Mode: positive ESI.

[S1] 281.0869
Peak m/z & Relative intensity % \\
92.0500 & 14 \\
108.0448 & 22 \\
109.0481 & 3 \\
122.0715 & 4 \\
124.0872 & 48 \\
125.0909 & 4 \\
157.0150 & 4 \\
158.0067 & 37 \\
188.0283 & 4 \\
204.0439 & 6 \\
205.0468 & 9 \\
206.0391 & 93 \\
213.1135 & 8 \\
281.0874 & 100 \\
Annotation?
Small ions: 124.0872 C6H10N3+, 108.0448 C6H6NO+, 92.0500 C6H6N+. No confident formula. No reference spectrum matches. Retention time: 3.4 min.

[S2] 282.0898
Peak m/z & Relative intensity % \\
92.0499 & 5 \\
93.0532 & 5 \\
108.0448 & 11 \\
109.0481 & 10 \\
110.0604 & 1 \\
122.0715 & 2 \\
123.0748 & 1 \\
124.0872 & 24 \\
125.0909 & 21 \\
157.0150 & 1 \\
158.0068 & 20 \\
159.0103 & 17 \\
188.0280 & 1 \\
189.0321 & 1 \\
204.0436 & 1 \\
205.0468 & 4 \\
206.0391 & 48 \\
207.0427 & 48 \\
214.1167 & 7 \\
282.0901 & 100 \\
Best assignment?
Small ions: 124.0872 C6H10N3+, 108.0448 C6H6NO+, 92.0499 C6H6N+. No confident formula. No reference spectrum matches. Retention time: 3.4 min.

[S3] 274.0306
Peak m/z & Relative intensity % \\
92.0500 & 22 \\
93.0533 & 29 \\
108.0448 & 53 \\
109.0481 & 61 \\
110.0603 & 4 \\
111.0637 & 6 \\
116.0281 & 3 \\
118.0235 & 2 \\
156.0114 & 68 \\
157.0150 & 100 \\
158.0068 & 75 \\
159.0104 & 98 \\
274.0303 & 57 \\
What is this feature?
Small ions: 108.0448 C6H6NO+, 92.0500 C6H6N+. No confident formula. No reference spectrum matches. Retention time: 3.5 min.

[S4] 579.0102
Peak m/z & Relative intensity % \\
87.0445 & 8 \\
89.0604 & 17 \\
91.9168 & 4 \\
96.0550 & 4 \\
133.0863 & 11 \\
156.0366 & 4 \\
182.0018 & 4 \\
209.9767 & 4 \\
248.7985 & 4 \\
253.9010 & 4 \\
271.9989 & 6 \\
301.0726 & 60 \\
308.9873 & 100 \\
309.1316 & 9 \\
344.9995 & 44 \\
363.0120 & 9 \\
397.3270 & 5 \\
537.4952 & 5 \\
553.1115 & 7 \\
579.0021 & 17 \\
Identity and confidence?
Small ions: 133.0863 C6H13O3+, 89.0604 C4H9O2+, 87.0445 C4H7O2+. Commonly read as 89.0604 (polyethylene glycol unit), though other structures fit. No confident formula. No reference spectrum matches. Retention time: 3.5 min.

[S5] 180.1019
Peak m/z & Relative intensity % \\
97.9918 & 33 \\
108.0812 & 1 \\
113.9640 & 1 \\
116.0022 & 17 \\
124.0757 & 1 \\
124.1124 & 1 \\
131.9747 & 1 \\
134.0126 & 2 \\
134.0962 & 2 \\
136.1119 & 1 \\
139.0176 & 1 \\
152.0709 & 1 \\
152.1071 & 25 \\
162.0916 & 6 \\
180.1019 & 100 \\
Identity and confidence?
Ion formula probably C10H14NO2+. Retention time: 3.0 min.

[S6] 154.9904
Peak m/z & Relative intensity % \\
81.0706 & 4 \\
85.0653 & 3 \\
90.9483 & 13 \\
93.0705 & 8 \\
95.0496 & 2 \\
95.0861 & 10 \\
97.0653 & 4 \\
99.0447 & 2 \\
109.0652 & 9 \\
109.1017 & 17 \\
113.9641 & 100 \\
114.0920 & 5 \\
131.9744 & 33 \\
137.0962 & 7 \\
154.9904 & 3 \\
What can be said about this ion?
Likely iron adduct ion: FeC4H7N2O+. (p = 0.92). Retention time: 3.5 min.

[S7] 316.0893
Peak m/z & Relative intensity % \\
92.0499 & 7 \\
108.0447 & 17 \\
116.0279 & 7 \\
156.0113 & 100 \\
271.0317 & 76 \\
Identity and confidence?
Neutral losses: C2H7N to 271.0317. Small ions: 108.0447 C6H6NO+, 92.0499 C6H6N+. No confident formula. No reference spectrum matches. Retention time: 3.4 min.

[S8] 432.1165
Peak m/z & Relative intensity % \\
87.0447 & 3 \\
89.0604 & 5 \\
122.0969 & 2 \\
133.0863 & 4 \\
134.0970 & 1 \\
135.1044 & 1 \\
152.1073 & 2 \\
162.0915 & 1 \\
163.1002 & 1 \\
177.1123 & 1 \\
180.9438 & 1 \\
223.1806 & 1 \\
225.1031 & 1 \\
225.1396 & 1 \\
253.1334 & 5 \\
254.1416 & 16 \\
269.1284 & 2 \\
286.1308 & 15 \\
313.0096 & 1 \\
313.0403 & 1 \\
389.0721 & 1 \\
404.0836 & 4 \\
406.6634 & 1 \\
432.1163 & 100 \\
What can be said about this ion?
Small ions: 134.0970 C9H12N+, 133.0863 C6H13O3+, 122.0969 C8H12N+, 89.0604 C4H9O2+, 87.0447 C4H7O2+. Commonly read as 133.0863 (polyethylene glycol unit), 89.0604 (polyethylene glycol unit), though other structures fit. No confident formula. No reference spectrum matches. Retention time: 3.5 min.

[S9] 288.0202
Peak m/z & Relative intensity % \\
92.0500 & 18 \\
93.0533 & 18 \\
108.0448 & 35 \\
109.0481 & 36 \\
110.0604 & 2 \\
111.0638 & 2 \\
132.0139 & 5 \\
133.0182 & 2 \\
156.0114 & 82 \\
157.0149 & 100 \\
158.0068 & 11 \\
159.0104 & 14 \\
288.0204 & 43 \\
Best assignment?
The ion is C10H11ClN3O3S+. (p = 0.94). Retention time: 3.8 min.
Annotated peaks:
- 92.0500: C6H6N+
- 108.0448: C6H6NO+
- 156.0114: C6H6NO2S+
- 159.0104: C4H5N3O2S+•
- 288.0204: C10H11ClN3O3S+ (precursor)

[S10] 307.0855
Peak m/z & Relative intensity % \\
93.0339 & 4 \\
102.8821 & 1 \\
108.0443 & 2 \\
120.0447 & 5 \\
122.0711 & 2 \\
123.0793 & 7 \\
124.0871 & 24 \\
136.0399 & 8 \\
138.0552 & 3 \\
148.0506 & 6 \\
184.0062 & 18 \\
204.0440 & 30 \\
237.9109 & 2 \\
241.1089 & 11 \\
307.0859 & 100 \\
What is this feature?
Likely Cc1cc(C)nc(NS(=O)(=O)c2ccc(NC=O)cc2)n1 (C13H14N4O3S, [M+H]+). Class: Benzene and substituted derivatives. (p = 0.73). Retention time: 3.2 min.
Annotated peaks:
- 93.0339: C6H5O+
- 108.0443: C6H6NO+
- 120.0447: C7H6NO+ (piece *c1ccc(NC=O)cc1)
- 122.0711: C6H8N3+ (piece *Nc1nc(C)cc(C)n1)
- 123.0793: C6H9N3+•
- 124.0871: C6H10N3+ (piece *Nc1nc(C)cc(C)n1)
- 136.0399: C7H6NO2+
- 138.0552: C7H8NO2+
- 148.0506: C7H6N3O+
- 184.0062: C7H6NO3S+ (piece *S(=O)(=O)c1ccc(NC=O)cc1)
- 204.0440: C6H10N3O3S+
- 241.1089: C13H13N4O+ loss of H2O2S
- 307.0859: C13H15N4O3S+ (precursor)
Candidates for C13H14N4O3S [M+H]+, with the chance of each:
- Cc1cc(C)nc(NS(=O)(=O)c2ccc(NC=O)cc2)n1 73%
- not listed 27%

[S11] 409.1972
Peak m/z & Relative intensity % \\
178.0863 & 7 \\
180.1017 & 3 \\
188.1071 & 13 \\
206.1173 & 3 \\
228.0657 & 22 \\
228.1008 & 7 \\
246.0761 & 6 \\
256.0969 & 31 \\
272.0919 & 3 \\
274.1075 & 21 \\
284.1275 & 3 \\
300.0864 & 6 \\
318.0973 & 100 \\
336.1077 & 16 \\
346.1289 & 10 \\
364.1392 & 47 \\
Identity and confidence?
Neutral losses: C2H7N to 364.1392. No confident formula. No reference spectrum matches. Retention time: 3.2 min.

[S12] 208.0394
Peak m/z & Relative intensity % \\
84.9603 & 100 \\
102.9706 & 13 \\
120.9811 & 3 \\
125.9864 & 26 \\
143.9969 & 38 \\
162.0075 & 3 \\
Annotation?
Likely calcium adduct ion: CaC7H10N3O2+. (p = 0.80). Retention time: 3.1 min.

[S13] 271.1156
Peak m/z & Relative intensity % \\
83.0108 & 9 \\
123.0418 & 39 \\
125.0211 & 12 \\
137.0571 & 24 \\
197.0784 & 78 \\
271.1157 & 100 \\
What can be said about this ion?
Ion formula probably C11H20NaO6+. (p = 0.52). Retention time: 3.3 min.
Annotated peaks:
- 83.0108: C2H4NaO2+
- 123.0418: C5H8NaO2+
- 125.0211: C4H6NaO3+
- 137.0571: C6H10NaO2+
- 197.0784: C8H14NaO4+ loss of C3H6O2
- 271.1157: C11H20NaO6+ (precursor)

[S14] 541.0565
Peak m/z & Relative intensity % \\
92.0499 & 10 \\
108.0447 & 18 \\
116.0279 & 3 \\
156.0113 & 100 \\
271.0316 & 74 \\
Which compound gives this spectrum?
The ion at 271.0316 would be the monomer if this is a proton-bound dimer. Small ions: 108.0447 C6H6NO+, 92.0499 C6H6N+. No confident formula. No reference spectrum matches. Retention time: 3.4 min.

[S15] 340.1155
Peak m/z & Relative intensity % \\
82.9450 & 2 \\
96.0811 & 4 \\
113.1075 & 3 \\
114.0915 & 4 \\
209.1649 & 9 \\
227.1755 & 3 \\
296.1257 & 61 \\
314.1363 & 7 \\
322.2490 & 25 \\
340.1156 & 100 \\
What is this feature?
C17H19NNaO5+; most likely C17H19NO5 as [M+Na]+. No structure assigned. This ion alone may not settle the call. (p = 0.82). Retention time: 3.1 min.
Annotated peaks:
- 96.0811: C6H10N+
- 114.0915: C6H12NO+
- 296.1257: C16H19NNaO3+ loss of CO2
- 340.1156: C17H19NNaO5+ (precursor)

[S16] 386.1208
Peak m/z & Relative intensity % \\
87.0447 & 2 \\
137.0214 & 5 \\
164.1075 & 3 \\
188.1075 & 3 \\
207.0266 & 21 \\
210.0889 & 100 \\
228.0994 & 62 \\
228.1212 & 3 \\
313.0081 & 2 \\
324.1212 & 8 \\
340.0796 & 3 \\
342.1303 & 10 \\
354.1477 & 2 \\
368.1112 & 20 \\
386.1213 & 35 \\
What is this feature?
Ion formula probably C18H21NNaO7+. (p = 0.71). Retention time: 3.2 min.
Annotated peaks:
- 137.0214: C5H6NaO3+
- 207.0266: C8H8NaO5+
- 210.0889: C12H13NNaO+
- 228.0994: C12H15NNaO2+
- 324.1212: C17H19NNaO4+ loss of CH2O3
- 368.1112: C18H19NNaO6+ loss of H2O
- 386.1213: C18H21NNaO7+ (precursor)

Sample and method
MS platform: Q Exactive
Preparation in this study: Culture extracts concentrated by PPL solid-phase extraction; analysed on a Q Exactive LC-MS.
This injection: run type: pooled QC
Project: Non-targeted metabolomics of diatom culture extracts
